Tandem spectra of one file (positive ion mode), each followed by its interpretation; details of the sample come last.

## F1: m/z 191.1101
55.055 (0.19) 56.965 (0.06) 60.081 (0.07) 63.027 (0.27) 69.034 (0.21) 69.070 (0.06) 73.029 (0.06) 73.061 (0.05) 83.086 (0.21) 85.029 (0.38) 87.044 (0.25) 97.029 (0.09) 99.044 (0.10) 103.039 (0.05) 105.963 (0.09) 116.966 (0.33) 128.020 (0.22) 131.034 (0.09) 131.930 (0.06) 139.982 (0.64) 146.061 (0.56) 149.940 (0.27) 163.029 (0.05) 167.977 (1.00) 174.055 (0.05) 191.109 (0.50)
Fragments with one fitting formula: 87.044 C4H7O2+, 83.086 C6H11+, 73.029 C3H5O2+, 69.070 C5H9+, 55.055 C4H7+. Elutes at 67 s.

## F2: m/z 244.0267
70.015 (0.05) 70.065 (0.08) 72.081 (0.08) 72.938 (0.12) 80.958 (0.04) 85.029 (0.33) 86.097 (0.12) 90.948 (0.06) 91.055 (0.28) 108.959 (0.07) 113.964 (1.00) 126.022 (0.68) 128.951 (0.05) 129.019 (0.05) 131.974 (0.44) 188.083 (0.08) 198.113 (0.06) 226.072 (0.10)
Tentative formulas, best first: C9H10NO5S+, score 0.69. The first would be C9H9NO5S as [M+H]+. Assuming C9H10NO5S+: fragments: 131.974 C3H2NO3S+, 129.019 C5H5O4+, 113.964 C3NO2S+, 108.959 CHO4S+, 91.055 C7H7+, 85.029 C4H5O2+. Elutes at 68 s.

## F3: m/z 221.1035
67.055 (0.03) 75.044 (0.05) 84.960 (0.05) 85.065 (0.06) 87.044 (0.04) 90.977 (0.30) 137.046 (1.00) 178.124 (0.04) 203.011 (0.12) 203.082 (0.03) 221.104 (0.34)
C10H13N4O2+; most likely C10H12N4O2 as [M+H]+. No structure assigned. Class: Imidazopyrimidines. Estimated probability 0.76. Elutes at 69 s.
Ranked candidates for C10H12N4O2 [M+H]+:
CCC(=O)CCn1cnc2c(=O)[nH]cnc21 (in silico) (0.14)
none of these (0.86)
Peak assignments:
m/z 75.044 C3H7O2+
m/z 85.065 C5H9O+
m/z 137.046 C5H5N4O+
m/z 221.104 C10H13N4O2+ (precursor)

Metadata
Source given for the study: environmental samples
Instrument: Q Exactive
Study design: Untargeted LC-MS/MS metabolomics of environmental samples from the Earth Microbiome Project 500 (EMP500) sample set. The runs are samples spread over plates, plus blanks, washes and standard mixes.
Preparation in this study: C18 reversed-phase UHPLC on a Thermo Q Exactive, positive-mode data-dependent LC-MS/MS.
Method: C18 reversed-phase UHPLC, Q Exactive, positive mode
Project: EMP 500 Metabolomics
